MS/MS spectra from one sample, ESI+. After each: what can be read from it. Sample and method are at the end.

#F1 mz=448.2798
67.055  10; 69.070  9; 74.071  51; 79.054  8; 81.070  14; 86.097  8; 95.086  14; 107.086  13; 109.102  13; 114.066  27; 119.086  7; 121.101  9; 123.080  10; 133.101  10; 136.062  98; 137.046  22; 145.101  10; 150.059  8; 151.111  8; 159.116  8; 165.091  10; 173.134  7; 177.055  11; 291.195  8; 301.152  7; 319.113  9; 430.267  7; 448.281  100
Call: Small ions: 109.102 C8H13+, 107.086 C8H11+, 95.086 C7H11+, 81.070 C6H9+, 74.071 C2H8N3+. Formula: undetermined. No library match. Retention 244 s.

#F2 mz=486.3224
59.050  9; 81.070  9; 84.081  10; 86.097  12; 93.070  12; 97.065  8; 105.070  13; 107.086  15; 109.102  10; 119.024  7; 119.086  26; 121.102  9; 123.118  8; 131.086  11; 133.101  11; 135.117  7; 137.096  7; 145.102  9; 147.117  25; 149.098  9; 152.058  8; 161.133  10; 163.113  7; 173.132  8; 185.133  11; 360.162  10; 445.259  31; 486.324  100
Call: Small ions: 147.117 C11H15+, 119.086 C9H11+, 107.086 C8H11+, 105.070 C8H9+, 93.070 C7H9+. Formula: undetermined. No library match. Retention 246 s.

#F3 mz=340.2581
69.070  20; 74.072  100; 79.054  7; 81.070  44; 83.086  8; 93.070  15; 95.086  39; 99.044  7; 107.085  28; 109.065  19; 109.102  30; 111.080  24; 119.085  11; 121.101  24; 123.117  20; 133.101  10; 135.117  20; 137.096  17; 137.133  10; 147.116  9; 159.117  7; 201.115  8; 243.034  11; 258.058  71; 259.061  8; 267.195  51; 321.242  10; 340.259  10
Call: Small ions: 109.102 C8H13+, 107.085 C8H11+, 95.086 C7H11+, 81.070 C6H9+, 74.072 C2H8N3+. Formula: undetermined. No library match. Retention 248 s.

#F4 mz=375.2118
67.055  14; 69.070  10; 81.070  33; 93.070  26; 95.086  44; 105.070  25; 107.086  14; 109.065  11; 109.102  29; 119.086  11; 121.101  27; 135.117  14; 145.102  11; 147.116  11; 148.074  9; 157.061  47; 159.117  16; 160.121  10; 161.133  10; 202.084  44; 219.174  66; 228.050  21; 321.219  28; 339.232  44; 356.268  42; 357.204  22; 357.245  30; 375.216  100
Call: Small ions: 157.061 C6H9N2O3+, 121.101 C9H13+, 109.102 C8H13+, 95.086 C7H11+, 81.070 C6H9+. Formula: undetermined. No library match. Retention 255 s.

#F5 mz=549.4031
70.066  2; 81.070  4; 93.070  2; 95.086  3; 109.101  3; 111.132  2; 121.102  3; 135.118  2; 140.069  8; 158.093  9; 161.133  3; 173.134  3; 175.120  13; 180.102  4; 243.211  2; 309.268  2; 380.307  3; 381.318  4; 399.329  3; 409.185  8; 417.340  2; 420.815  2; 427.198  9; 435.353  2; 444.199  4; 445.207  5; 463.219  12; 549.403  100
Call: Likely Arg-UDCA, CC(CCC(=O)NC(CCCNC(=N)N)C(=O)O)C1CCC2C3C(O)CC4CC(O)CCC4(C)C3CCC12C or a close isomer (C30H52N4O5, [M+H]+). This scan alone may not settle the call. (p = 0.76). Retention 272 s.

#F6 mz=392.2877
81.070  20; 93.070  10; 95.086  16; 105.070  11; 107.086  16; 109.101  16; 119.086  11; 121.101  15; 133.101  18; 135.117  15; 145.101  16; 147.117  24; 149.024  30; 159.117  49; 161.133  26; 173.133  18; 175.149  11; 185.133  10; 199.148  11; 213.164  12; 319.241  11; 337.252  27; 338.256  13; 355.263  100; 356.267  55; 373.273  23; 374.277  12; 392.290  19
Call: Precursor loses H2O to 374.277, 2 H2O to 356.267. Likely cholic acid, CC(CCC(=O)O)C1CCC2C3C(O)CC4CC(O)CCC4(C)C3CC(O)C12C or a close isomer (C24H40O5, [M+H-H2O]+). Class: Steroids and steroid derivatives. What was isolated is the M+1 isotope of that ion. (p = 0.78). Retention 275 s.

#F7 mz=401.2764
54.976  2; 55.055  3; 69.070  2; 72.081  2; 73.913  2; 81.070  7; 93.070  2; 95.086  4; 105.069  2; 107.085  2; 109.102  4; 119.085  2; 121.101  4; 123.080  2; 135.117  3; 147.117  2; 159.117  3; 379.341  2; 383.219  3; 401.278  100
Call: Best ion formula, uncertain: C22H38N2NaO3+. Another ion of the same compound would help confirm this. (p = 0.67). Retention 275 s.

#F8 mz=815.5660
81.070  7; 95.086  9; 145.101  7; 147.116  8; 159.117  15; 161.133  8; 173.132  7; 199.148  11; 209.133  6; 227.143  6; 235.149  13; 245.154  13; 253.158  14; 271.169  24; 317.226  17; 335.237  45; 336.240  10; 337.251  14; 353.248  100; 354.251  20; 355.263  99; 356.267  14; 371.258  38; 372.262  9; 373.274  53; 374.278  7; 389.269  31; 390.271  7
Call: Small ions: 173.132 C13H17+, 161.133 C12H17+, 159.117 C12H15+, 147.116 C11H15+, 95.086 C7H11+. Formula: undetermined. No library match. Retention 276 s.

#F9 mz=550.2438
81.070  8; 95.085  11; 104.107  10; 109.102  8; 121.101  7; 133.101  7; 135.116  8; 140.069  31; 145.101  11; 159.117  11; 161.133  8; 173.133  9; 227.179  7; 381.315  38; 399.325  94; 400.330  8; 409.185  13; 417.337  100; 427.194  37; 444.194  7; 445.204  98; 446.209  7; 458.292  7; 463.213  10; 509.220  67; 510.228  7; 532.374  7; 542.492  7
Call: Small ions: 173.133 C13H17+, 159.117 C12H15+, 145.101 C11H13+, 104.107 C5H14NO+, 95.085 C7H11+. Formula: undetermined. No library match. Retention 278 s.

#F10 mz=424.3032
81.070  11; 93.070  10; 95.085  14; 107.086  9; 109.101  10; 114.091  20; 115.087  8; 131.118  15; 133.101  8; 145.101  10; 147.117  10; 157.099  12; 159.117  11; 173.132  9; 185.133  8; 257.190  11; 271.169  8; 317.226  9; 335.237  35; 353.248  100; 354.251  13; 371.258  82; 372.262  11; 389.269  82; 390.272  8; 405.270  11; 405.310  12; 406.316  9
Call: C24H42NO5+; most likely C24H38O5 as [M+NH4]+. No structure assigned. This scan alone may not settle the call. (p = 0.75). Retention 291 s.

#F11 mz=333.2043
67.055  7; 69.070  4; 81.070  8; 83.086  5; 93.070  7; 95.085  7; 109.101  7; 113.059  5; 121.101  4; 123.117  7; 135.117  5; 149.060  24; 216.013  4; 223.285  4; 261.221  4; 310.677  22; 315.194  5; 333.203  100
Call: Precursor loses H2O to 315.194. C18H30NaO4+; most likely C18H30O4 as [M+Na]+. No structure assigned. This scan alone may not settle the call. (p = 0.71). Retention 294 s.

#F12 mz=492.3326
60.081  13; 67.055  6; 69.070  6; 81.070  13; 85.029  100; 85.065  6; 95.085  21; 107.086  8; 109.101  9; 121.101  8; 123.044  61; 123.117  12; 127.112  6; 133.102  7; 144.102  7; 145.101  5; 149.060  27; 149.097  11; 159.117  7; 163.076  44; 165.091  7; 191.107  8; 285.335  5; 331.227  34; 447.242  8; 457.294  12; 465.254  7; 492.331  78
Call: Precursor loses H2O + NH3 to 457.294. C28H46NO6+; most likely C28H45NO6 as [M+H]+. No structure assigned. Class: Fatty Acyls. (p = 0.87). Retention 305 s.
Structure candidates for C28H45NO6 [M+H]+, most likely first: C[N+](C)(C)CC(CC(=O)[O-])OC(=O)CCCCCC=CCCCCCCCc1cc(O)cc(O)c1 (in silico), p=18%; not listed, p=82%

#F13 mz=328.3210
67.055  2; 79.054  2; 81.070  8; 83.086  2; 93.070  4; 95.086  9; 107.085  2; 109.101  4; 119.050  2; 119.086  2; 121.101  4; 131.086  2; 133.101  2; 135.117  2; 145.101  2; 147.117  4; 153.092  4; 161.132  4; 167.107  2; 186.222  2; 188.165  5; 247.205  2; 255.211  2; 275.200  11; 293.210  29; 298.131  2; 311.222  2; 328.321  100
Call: Small ions: 121.101 C9H13+, 109.101 C8H13+, 95.086 C7H11+, 93.070 C7H9+, 81.070 C6H9+. Formula: undetermined. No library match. Retention 310 s.

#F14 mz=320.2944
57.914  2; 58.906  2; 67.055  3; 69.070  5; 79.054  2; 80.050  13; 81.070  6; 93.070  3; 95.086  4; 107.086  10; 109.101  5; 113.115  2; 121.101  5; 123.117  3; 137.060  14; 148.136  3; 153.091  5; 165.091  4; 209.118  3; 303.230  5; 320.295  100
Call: C21H38NO+; most likely C21H38NO as [M]+. No structure assigned. Class: Pyridines and derivatives. This scan alone may not settle the call. (p = 0.79). Retention 310 s.
Structure candidates for C21H38NO [M]+, most likely first: 16-pyridin-1-ium-1-ylhexadecan-1-ol, OCCCCCCCCCCCCCCCC[n+]1ccccc1, p=15%; not listed, p=85%

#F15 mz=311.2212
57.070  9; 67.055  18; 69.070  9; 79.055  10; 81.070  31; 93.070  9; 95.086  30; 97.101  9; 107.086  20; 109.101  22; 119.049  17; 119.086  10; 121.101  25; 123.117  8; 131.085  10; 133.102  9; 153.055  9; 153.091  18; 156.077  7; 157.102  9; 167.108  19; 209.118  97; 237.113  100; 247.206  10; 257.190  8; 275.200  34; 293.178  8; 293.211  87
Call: Precursor loses H2O to 293.211, 2 H2O to 275.200, CH2O2 + H2O to 247.206. The ion is C18H31O4+. (p = 1.00). Retention 310 s.

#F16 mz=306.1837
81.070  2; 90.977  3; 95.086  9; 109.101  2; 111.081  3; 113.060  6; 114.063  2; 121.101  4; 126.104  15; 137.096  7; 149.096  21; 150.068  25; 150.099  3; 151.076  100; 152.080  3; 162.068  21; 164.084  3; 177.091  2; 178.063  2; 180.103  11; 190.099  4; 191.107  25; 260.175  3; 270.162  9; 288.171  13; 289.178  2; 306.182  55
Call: Small ions: 149.096 C10H13O+, 95.086 C7H11+. Formula: undetermined. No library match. Retention 313 s.

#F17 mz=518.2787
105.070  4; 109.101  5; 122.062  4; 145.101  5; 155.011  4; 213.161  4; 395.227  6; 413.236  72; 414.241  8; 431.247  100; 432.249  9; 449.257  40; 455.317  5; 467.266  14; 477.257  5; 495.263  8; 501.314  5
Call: Small ions: 145.101 C11H13+, 109.101 C8H13+. Formula: undetermined. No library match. Retention 317 s.

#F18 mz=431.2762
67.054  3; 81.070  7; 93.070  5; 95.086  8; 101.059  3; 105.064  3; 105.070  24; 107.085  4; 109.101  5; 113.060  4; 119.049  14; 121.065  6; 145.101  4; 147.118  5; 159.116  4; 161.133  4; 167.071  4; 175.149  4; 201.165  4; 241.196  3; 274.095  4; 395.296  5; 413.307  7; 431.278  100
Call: Best ion formula, uncertain: C24H40NaO5+. (p = 0.55). Retention 320 s.

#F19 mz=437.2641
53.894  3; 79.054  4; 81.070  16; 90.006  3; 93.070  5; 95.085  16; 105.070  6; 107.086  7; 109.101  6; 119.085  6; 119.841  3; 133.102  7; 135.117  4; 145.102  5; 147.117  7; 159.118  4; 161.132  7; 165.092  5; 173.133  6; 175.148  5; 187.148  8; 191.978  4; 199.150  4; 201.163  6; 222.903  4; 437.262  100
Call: Small ions: 147.117 C11H15+, 133.102 C10H13+, 107.086 C8H11+, 95.085 C7H11+, 81.070 C6H9+. Candidate ion formulas, none certain: C23H37N2O6+ 0.48. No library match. Retention 321 s.
